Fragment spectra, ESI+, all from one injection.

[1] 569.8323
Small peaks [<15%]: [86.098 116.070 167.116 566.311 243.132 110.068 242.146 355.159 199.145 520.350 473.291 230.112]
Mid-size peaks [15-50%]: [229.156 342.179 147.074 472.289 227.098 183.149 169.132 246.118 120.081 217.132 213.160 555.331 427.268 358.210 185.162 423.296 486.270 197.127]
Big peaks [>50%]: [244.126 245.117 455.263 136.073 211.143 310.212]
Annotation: Small ions: 147.074 C5H11N2O3+, 120.081 C8H10N+, 116.070 C5H10NO2+. Possible markers: 120.081 (phenylalanine immonium). No formula scored well. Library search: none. Retention time: 5.2 min.

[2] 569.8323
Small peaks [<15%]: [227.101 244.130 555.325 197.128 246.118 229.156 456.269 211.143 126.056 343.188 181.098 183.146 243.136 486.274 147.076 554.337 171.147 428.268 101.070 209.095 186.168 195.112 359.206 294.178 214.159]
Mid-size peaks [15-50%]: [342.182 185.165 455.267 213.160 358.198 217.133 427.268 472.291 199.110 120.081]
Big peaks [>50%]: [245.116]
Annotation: Small ions: 120.081 C8H10N+, 101.070 C4H9N2O+. Possible markers: 120.081 (phenylalanine immonium). No formula scored well. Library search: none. Retention time: 5.2 min.

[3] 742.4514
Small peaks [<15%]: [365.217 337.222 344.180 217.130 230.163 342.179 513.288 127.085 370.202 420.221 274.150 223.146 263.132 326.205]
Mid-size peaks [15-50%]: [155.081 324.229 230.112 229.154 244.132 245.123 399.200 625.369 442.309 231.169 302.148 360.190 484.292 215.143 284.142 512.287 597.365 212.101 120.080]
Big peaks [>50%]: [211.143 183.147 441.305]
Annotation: Fragment formulas: 229.154 C11H21N2O3+, 211.143 C11H19N2O2+, 183.147 C10H19N2O+, 155.081 C7H11N2O2+. Tentatively CCC(C)C(NC(=O)C(NC(=O)C1CCCN1C(=O)C(Cc1ccccc1)NC(=O)C1CCCN1C(=O)CN)C(C)CC)C(=O)NC(C(=O)O)C(C)C or a related isomer (C38H59N7O8, [M+H]+). Class: Polypeptides. Retention time: 5.2 min.
Ranked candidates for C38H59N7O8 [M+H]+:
  0.42 CCC(C)C(NC(=O)C(NC(=O)C1CCCN1C(=O)C(Cc1ccccc1)NC(=O)C1CCCN1C(=O)CN)C(C)CC)C(=O)NC(C(=O)O)C(C)C
  0.12 CCC(C)C(NC(=O)C1CCCN1C(=O)C(Cc1ccccc1)NC(=O)C1CCCN1C(=O)CN)C(=O)NC(CC(C)C)C(=O)NC(C(=O)O)C(C)C
  0.46 other

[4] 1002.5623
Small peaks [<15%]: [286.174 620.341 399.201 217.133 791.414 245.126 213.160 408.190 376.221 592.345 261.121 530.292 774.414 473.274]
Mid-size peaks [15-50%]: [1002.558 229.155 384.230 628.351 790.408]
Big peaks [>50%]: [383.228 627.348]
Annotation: Fragments: 229.155 C11H21N2O3+, 217.133 C13H17N2O+. Likely formula C52H75N9O11 ([M+H]+, ion C52H76N9O11+). Retention time: 5.3 min.

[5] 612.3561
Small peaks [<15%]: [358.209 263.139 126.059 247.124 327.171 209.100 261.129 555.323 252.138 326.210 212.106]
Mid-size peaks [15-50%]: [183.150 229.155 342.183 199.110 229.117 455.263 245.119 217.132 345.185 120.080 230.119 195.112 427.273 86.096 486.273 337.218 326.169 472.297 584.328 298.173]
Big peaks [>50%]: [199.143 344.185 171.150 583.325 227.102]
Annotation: Small ions: 171.150 C9H19N2O+, 120.080 C8H10N+, 86.096 C5H12N+. Possible markers: 120.080 (phenylalanine immonium), 86.096 (leucine or isoleucine immonium). No formula scored well. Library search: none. Retention time: 5.3 min.

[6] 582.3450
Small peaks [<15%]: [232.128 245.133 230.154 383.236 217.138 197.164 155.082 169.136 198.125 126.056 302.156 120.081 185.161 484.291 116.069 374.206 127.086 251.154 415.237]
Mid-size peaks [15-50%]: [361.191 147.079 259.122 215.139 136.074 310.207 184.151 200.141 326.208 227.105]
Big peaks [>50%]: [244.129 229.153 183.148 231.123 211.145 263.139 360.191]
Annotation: Small ions: 120.081 C8H10N+, 116.069 C5H10NO2+. No formula scored well. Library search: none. Retention time: 5.4 min.

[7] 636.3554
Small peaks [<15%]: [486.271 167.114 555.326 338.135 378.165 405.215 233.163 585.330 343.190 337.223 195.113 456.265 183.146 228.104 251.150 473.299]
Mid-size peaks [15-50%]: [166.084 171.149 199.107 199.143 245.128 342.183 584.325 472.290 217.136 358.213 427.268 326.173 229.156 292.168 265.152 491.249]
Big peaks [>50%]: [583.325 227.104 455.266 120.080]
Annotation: Tentative composition C30H54NO13+. The call may need more than this one scan. Retention time: 5.5 min.

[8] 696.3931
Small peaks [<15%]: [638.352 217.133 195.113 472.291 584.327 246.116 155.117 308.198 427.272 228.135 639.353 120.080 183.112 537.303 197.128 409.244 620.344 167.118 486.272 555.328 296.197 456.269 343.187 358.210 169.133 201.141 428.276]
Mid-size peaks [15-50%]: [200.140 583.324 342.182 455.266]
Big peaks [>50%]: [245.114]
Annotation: Small ions: 167.118 C9H15N2O+, 120.080 C8H10N+. No formula scored well. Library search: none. Retention time: 5.6 min.

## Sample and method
Source: Staphylococcus aureus
Acquired on: impact
Study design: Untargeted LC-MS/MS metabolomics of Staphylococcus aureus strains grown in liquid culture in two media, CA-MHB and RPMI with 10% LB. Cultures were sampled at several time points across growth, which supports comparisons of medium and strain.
Run details: strain: TCH1516; time: 3.5 h; method: positive polarity, MS2; medium: CA-MHB
Title: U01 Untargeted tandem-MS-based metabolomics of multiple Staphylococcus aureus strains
